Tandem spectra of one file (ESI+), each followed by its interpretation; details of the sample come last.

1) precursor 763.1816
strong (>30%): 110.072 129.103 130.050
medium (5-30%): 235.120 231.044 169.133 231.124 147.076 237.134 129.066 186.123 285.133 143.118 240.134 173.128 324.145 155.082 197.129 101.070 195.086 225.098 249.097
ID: Low-mass fragments fit 147.076 C5H11N2O3+, 130.050 C5H8NO3+, 129.103 C6H13N2O+. No formula scored well. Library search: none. The spectrum may be mixed. tR 587 s. Collision energy 15.

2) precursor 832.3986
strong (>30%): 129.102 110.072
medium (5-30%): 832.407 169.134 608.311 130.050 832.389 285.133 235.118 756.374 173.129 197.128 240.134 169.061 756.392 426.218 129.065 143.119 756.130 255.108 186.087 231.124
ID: Low-mass fragments fit 173.129 C8H17N2O2+, 130.050 C5H8NO3+, 129.102 C6H13N2O+. No formula scored well. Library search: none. The spectrum may be mixed. tR 588 s. Collision energy 15.

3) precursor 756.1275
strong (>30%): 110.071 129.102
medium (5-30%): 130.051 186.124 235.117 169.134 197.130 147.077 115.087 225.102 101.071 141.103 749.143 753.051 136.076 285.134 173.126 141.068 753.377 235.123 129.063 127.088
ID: Low-mass fragments fit 130.051 C5H8NO3+, 129.102 C6H13N2O+, 110.071 C5H8N3+. No formula scored well. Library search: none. The spectrum may be mixed. tR 588 s. Collision energy 15.

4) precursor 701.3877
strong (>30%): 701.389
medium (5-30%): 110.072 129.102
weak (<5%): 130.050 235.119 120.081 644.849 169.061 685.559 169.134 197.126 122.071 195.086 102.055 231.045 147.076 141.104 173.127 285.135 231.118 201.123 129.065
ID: Low-mass fragments fit 130.050 C5H8NO3+, 129.102 C6H13N2O+, 110.072 C5H8N3+. No formula scored well. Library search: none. The spectrum may be mixed. tR 590 s. Collision energy 15.

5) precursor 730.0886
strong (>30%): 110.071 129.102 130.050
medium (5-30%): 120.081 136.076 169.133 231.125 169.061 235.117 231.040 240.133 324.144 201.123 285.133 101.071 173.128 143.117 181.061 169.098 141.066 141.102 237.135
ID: Low-mass fragments fit 130.050 C5H8NO3+, 129.102 C6H13N2O+, 110.071 C5H8N3+. No formula scored well. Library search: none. The spectrum may be mixed. tR 590 s. Collision energy 15.

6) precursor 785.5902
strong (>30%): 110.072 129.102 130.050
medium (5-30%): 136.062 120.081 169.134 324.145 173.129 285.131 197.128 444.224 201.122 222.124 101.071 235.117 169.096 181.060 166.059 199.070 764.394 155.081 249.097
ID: Low-mass fragments fit 130.050 C5H8NO3+, 129.102 C6H13N2O+, 110.072 C5H8N3+. No formula scored well. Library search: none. The spectrum may be mixed. tR 591 s. Collision energy 15.

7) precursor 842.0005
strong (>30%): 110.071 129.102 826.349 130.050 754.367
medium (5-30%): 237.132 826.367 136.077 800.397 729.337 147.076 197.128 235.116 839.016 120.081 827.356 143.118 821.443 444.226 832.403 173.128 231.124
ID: Low-mass fragments fit 136.077 C8H10NO+, 130.050 C5H8NO3+, 110.071 C5H8N3+. No formula scored well. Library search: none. The spectrum may be mixed. tR 592 s. Collision energy 15.

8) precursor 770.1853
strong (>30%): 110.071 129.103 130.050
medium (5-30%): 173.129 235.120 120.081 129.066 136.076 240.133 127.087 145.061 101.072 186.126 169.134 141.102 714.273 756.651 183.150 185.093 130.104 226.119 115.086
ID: Likely multiply charged ion. Another ion of the same compound would help confirm this. Confidence 0.90. The spectrum may be mixed. tR 596 s. Collision energy 15.

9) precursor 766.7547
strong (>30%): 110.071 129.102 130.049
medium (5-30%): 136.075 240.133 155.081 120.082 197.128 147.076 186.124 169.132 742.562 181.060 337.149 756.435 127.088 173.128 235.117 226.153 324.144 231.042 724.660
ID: Low-mass fragments fit 147.076 C5H11N2O3+, 127.088 C6H11N2O+, 110.071 C5H8N3+. No formula scored well. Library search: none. The spectrum may be mixed. tR 596 s. Collision energy 15.

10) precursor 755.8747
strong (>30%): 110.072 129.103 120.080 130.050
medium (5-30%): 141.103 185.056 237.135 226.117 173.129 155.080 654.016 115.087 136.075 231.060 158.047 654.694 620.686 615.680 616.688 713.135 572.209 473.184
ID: Likely multiply charged ion. Another ion of the same compound would help confirm this. Confidence 0.90. The spectrum may be mixed. tR 597 s. Collision energy 15.

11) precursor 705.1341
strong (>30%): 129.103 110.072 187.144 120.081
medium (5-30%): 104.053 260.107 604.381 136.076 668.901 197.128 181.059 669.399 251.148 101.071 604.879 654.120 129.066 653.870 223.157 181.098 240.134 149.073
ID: Tentative formulas, best first: C26H30FN4O16S+ (79% of fragment height). If right, neutral C26H29FN4O16S, [M+H]+. If C26H30FN4O16S+: fragment formulas: 129.103 C6H13N2O+, 110.072 C5H8N3+. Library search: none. The spectrum may be mixed. tR 599 s. Collision energy 15.

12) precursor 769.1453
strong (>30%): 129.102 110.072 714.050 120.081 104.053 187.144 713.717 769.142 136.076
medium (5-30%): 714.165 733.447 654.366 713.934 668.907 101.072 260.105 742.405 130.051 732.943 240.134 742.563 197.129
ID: Low-mass fragments fit 120.081 C8H10N+, 101.072 C4H9N2O+. No formula scored well. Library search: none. The spectrum may be mixed. tR 600 s. Collision energy 15.

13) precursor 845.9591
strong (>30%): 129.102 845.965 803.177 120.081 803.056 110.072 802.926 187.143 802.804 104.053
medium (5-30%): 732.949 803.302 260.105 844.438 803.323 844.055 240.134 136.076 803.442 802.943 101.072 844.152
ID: Low-mass fragments fit 136.076 C8H10NO+, 120.081 C8H10N+, 101.072 C4H9N2O+. No formula scored well. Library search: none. The spectrum may be mixed. tR 600 s. Collision energy 15.

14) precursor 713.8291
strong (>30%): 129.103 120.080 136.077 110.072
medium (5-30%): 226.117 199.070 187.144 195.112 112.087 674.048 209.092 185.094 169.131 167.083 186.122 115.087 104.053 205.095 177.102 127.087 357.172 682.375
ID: Low-mass fragments fit 136.077 C8H10NO+, 129.103 C6H13N2O+, 120.080 C8H10N+. No formula scored well. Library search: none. The spectrum may be mixed. tR 601 s. Collision energy 15.

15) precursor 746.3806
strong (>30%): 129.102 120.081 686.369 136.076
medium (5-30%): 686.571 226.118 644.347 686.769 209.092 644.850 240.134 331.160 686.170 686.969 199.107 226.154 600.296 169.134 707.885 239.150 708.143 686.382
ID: Low-mass fragments fit 136.076 C8H10NO+, 129.102 C6H13N2O+, 120.081 C8H10N+. No formula scored well. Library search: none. The spectrum may be mixed. tR 601 s. Collision energy 15.

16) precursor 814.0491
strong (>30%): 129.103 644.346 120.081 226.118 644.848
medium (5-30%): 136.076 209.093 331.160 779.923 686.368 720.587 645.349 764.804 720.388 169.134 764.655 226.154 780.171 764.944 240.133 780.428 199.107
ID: Low-mass fragments fit 136.076 C8H10NO+, 129.103 C6H13N2O+, 120.081 C8H10N+. No formula scored well. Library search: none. The spectrum may be mixed. tR 603 s. Collision energy 15.

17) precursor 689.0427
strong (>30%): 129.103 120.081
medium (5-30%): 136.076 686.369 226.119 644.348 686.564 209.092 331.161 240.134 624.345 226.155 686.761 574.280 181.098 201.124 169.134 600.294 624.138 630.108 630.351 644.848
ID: Low-mass fragments fit 136.076 C8H10NO+, 129.103 C6H13N2O+, 120.081 C8H10N+. No formula scored well. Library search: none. The spectrum may be mixed. tR 605 s. Collision energy 15.

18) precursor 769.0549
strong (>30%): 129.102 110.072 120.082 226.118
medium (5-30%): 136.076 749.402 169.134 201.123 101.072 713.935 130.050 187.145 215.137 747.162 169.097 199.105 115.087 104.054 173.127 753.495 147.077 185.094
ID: Low-mass fragments fit 169.134 C9H17N2O+, 129.102 C6H13N2O+, 120.082 C8H10N+. No formula scored well. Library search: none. The spectrum may be mixed. tR 605 s. Collision energy 15.

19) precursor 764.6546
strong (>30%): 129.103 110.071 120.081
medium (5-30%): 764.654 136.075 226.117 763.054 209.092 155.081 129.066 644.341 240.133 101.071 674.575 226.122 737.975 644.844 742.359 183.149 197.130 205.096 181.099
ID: Low-mass fragments fit 129.103 C6H13N2O+, 120.081 C8H10N+, 110.071 C5H8N3+. No formula scored well. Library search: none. The spectrum may be mixed. tR 606 s. Collision energy 15.

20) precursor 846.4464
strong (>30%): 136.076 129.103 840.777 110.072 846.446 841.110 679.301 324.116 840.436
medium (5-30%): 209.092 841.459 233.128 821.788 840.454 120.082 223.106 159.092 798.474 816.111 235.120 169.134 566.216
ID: Low-mass fragments fit 136.076 C8H10NO+, 129.103 C6H13N2O+, 110.072 C5H8N3+. No formula scored well. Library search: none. The spectrum may be mixed. tR 608 s. Collision energy 15.

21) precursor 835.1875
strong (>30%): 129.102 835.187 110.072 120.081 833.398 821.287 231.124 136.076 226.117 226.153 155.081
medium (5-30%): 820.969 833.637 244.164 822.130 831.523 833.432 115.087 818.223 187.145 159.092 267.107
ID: Low-mass fragments fit 159.092 C10H11N2+, 120.081 C8H10N+, 115.087 C5H11N2O+. No formula scored well. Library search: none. The spectrum may be mixed. tR 609 s. Collision energy 15.

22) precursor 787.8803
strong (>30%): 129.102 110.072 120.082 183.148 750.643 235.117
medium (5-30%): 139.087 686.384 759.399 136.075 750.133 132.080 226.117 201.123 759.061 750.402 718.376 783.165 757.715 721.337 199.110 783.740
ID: Low-mass fragments fit 139.087 C7H11N2O+, 120.082 C8H10N+, 110.072 C5H8N3+. No formula scored well. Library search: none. The spectrum may be mixed. tR 609 s. Collision energy 15.

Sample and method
Instrument: Waters SYNAPT G2-S
